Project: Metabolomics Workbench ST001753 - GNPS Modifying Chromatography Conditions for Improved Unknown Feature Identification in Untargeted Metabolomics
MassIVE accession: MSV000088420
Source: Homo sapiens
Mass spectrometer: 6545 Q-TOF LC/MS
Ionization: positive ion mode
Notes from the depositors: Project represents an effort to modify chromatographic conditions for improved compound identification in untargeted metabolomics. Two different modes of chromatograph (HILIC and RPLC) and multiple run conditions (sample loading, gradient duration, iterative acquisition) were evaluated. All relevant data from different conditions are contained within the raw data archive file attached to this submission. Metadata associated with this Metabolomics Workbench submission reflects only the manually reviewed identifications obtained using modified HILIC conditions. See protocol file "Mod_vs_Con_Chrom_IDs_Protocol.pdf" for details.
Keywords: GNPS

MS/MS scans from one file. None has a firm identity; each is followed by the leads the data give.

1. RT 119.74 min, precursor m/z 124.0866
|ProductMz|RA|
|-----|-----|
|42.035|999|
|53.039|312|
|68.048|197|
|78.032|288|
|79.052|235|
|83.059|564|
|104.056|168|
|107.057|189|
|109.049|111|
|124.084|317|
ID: Ion formula probably C6H10N3+. This spectrum alone may not be enough to confirm it.

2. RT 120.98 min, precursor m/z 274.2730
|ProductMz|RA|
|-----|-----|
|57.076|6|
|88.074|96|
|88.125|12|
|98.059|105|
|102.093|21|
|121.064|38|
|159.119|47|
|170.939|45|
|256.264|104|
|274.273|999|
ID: Ion formula probably C16H36NO2+.

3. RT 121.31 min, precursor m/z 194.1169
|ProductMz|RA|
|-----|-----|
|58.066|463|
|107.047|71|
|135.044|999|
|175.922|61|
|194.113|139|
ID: [M]+ of C11H16NO2; best candidate, uncertain: (4-carboxyphenyl)methyl-trimethylazanium, C[N+](C)(C)Cc1ccc(C(=O)O)cc1. Estimated probability 0.58.
Possible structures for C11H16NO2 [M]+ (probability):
- (4-carboxyphenyl)methyl-trimethylazanium, C[N+](C)(C)Cc1ccc(C(=O)O)cc1, p=0.58
- (3-carboxyphenyl)methyl-trimethylazanium, C[N+](C)(C)Cc1cccc(C(=O)O)c1, p=0.06
- other, p=0.36
Peak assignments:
- 58.066 = C3H8N+ (C8H8O2 lost)
- 135.044 = C8H7O2+ (C3H9N lost)

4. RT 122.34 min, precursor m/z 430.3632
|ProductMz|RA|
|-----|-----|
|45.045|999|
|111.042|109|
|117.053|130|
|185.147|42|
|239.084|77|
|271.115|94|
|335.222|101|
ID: Formula candidates: C23H48N3O4+ (52% of fragment height).

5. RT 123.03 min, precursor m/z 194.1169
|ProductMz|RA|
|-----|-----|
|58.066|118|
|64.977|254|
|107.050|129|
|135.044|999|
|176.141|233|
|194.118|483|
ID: [M]+ of C11H16NO2; best candidate, uncertain: (4-carboxyphenyl)methyl-trimethylazanium, C[N+](C)(C)Cc1ccc(C(=O)O)cc1. Estimated probability 0.54.
Possible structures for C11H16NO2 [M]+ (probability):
- (4-carboxyphenyl)methyl-trimethylazanium, C[N+](C)(C)Cc1ccc(C(=O)O)cc1, p=0.54
- (3-carboxyphenyl)methyl-trimethylazanium, C[N+](C)(C)Cc1cccc(C(=O)O)c1, p=0.06
- other, p=0.40
Peak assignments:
- 58.066 = C3H8N+ (C8H8O2 lost)
- 107.050 = C7H7O+ (C4H9NO lost)
- 135.044 = C8H7O2+ (C3H9N lost)
- 194.118 = C11H16NO2+ (precursor)

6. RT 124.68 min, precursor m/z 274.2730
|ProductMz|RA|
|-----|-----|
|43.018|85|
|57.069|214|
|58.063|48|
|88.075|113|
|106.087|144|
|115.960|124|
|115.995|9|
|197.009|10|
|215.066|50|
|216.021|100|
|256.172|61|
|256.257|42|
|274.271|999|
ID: Fragments with one fitting formula: 106.087 C4H12NO2+, 88.075 C4H10NO+, 57.069 C4H9+, 43.018 C2H3O+.

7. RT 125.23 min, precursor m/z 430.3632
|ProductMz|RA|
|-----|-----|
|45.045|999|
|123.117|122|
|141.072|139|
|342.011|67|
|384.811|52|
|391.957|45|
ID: Fragments with one fitting formula: 123.117 C9H15+. Formula candidates: C23H48N3O4+ (44% of fragment height).

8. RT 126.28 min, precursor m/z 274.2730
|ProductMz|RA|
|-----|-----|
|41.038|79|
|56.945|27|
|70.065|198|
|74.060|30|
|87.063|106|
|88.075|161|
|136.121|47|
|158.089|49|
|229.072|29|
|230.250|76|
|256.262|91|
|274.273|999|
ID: Likely formula C16H35NO2 ([M+H]+, ion C16H36NO2+). Estimated probability 0.89.
Possible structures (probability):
- Lauryldiethanolamine, CCCCCCCCCCCCN(CCO)CCO as [M+H]+, p=0.39
- Palmitic acid, CCCCCCCCCCCCCCCC(=O)O as [M+NH4]+, p=0.08
- other, p=0.53
Peak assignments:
- 41.038 = C3H5+
- 70.065 = C4H8N+
- 74.060 = C3H8NO+
- 88.075 = C4H10NO+ (C12H26O lost)
- 256.262 = C16H34NO+ (H2O lost)
- 274.273 = C16H36NO2+ (precursor)

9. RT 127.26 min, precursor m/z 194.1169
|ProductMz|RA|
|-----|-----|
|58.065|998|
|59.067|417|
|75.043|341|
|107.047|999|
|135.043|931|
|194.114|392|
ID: Likely formula C11H15NO2 ([M+H]+, ion C11H16NO2+).

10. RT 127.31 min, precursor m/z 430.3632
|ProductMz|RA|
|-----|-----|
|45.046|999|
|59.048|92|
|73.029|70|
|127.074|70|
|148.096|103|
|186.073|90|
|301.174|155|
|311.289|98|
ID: Fragments with one fitting formula: 148.096 C6H14NO3+, 73.029 C3H5O2+, 59.048 C3H7O+. Formula candidates: C23H48N3O4+ (65% of fragment height).

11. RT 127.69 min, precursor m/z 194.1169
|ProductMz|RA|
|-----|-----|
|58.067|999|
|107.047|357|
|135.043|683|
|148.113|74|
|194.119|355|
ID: The ion is C11H16NO2+.

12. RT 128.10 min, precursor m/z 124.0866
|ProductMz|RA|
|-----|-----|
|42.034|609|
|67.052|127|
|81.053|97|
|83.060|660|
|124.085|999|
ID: Formula candidates: C6H10N3+ (60% of fragment height). Under C6H10N3+: main product ions: 83.060 C4H7N2+, 42.034 C2H4N+.

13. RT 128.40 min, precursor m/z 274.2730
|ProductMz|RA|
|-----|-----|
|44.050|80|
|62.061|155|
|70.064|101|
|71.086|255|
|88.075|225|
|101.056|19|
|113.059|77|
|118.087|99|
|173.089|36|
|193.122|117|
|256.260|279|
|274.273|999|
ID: The ion is C16H36NO2+. Estimated probability 0.98.
Peak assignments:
- 44.050 = C2H6N+
- 70.064 = C4H8N+
- 71.086 = C5H11+
- 88.075 = C4H10NO+ (C12H26O lost)
- 118.087 = C5H12NO2+ (C11H24 lost)
- 274.273 = C16H36NO2+ (precursor)

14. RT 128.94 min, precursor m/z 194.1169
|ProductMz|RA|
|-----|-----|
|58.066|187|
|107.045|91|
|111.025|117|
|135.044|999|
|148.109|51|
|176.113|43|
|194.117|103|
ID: Ion formula probably C11H16NO2+. This spectrum alone may not be enough to confirm it. Estimated probability 0.67.
Peak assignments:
- 135.044 = C8H7O2+ (C3H9N lost)
- 194.117 = C11H16NO2+ (precursor)

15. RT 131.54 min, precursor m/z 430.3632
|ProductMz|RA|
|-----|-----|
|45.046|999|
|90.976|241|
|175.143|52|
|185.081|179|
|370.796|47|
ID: Formula candidates: C23H48N3O4+ (66% of fragment height).

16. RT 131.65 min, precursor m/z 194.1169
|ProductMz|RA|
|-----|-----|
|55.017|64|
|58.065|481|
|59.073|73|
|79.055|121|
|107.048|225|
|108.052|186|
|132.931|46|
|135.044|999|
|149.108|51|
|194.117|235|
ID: [M]+ of C11H16NO2; best candidate, uncertain: (4-carboxyphenyl)methyl-trimethylazanium, C[N+](C)(C)Cc1ccc(C(=O)O)cc1. Estimated probability 0.55.
Possible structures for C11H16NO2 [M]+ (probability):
- (4-carboxyphenyl)methyl-trimethylazanium, C[N+](C)(C)Cc1ccc(C(=O)O)cc1, p=0.55
- (3-carboxyphenyl)methyl-trimethylazanium, C[N+](C)(C)Cc1cccc(C(=O)O)c1, p=0.06
- other, p=0.39
Peak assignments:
- 55.017 = C3H3O+ (C8H13NO lost)
- 58.065 = C3H8N+ (C8H8O2 lost)
- 79.055 = C6H7+ (C5H9NO2 lost)
- 135.044 = C8H7O2+ (C3H9N lost)
- 194.117 = C11H16NO2+ (precursor)

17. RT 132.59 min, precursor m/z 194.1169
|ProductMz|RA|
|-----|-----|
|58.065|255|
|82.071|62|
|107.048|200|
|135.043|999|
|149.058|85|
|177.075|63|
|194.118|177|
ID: [M]+ of C11H16NO2; best candidate, uncertain: (4-carboxyphenyl)methyl-trimethylazanium, C[N+](C)(C)Cc1ccc(C(=O)O)cc1. Estimated probability 0.57.
Possible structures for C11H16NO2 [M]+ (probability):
- (4-carboxyphenyl)methyl-trimethylazanium, C[N+](C)(C)Cc1ccc(C(=O)O)cc1, p=0.57
- (3-carboxyphenyl)methyl-trimethylazanium, C[N+](C)(C)Cc1cccc(C(=O)O)c1, p=0.06
- other, p=0.37
Peak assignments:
- 58.065 = C3H8N+ (C8H8O2 lost)
- 107.048 = C7H7O+ (C4H9NO lost)
- 135.043 = C8H7O2+ (C3H9N lost)
- 194.118 = C11H16NO2+ (precursor)

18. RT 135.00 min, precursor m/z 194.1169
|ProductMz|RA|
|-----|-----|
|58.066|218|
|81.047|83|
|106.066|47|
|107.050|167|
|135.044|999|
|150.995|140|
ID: [M]+ of C11H16NO2; best candidate, uncertain: (4-carboxyphenyl)methyl-trimethylazanium, C[N+](C)(C)Cc1ccc(C(=O)O)cc1. Estimated probability 0.56.
Possible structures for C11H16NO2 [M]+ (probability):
- (4-carboxyphenyl)methyl-trimethylazanium, C[N+](C)(C)Cc1ccc(C(=O)O)cc1, p=0.56
- (3-carboxyphenyl)methyl-trimethylazanium, C[N+](C)(C)Cc1cccc(C(=O)O)c1, p=0.06
- other, p=0.38
Peak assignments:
- 58.066 = C3H8N+ (C8H8O2 lost)
- 106.066 = C7H8N+ (C4H8O2 lost)
- 107.050 = C7H7O+ (C4H9NO lost)
- 135.044 = C8H7O2+ (C3H9N lost)

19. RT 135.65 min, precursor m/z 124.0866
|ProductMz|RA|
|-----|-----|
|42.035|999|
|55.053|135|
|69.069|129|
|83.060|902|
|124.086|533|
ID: The ion is C6H10N3+. Estimated probability 0.98.
Peak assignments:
- 55.053 = C4H7+ (C2H3N3 lost)
- 69.069 = C5H9+ (CHN3 lost)
- 83.060 = C4H7N2+ (C2H3N lost)
- 124.086 = C6H10N3+ (precursor)

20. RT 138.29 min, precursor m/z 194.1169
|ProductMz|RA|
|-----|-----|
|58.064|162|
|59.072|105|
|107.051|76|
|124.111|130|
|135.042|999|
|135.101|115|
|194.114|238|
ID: Ion formula probably C11H16NO2+. This spectrum alone may not be enough to confirm it. Some main peaks are unassigned, so the spectrum may be mixed.

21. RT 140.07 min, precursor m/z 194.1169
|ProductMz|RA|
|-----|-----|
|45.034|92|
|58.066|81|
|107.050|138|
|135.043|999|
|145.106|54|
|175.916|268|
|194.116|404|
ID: The ion is C11H16NO2+. A better scan would help confirm this.

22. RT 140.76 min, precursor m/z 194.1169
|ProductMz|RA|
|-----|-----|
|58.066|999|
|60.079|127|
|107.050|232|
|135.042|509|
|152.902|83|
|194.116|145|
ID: Ion formula probably C11H16NO2+. This spectrum alone may not be enough to confirm it. Estimated probability 0.67.
Peak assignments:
- 58.066 = C3H8N+ (C8H8O2 lost)
- 107.050 = C7H7O+ (C4H9NO lost)
- 194.116 = C11H16NO2+ (precursor)

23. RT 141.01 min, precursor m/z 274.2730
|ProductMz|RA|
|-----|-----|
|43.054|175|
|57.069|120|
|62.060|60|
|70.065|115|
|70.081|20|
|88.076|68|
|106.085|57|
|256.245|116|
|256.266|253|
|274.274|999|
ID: The ion is C16H36NO2+. Estimated probability 1.00.
Peak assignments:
- 43.054 = C3H7+
- 57.069 = C4H9+
- 62.060 = C2H8NO+
- 70.065 = C4H8N+
- 88.076 = C4H10NO+ (C12H26O lost)
- 274.274 = C16H36NO2+ (precursor)

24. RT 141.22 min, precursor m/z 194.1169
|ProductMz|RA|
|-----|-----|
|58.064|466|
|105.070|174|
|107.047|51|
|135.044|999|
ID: [M]+ of C11H16NO2; best candidate, uncertain: (4-carboxyphenyl)methyl-trimethylazanium, C[N+](C)(C)Cc1ccc(C(=O)O)cc1. Estimated probability 0.57.
Possible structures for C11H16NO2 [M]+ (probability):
- (4-carboxyphenyl)methyl-trimethylazanium, C[N+](C)(C)Cc1ccc(C(=O)O)cc1, p=0.57
- (3-carboxyphenyl)methyl-trimethylazanium, C[N+](C)(C)Cc1cccc(C(=O)O)c1, p=0.06
- other, p=0.37
Peak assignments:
- 105.070 = C8H9+ (C3H7NO2 lost)
- 135.044 = C8H7O2+ (C3H9N lost)

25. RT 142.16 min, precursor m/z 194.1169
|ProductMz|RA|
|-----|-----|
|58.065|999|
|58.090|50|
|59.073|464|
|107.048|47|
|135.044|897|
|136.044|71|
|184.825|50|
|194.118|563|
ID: [M]+ of C11H16NO2; best candidate, uncertain: (4-carboxyphenyl)methyl-trimethylazanium, C[N+](C)(C)Cc1ccc(C(=O)O)cc1. Estimated probability 0.55.
Possible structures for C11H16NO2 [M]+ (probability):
- (4-carboxyphenyl)methyl-trimethylazanium, C[N+](C)(C)Cc1ccc(C(=O)O)cc1, p=0.55
- (3-carboxyphenyl)methyl-trimethylazanium, C[N+](C)(C)Cc1cccc(C(=O)O)c1, p=0.06
- other, p=0.39
Peak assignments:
- 58.065 = C3H8N+ (C8H8O2 lost)
- 135.044 = C8H7O2+ (C3H9N lost)
- 194.118 = C11H16NO2+ (precursor)
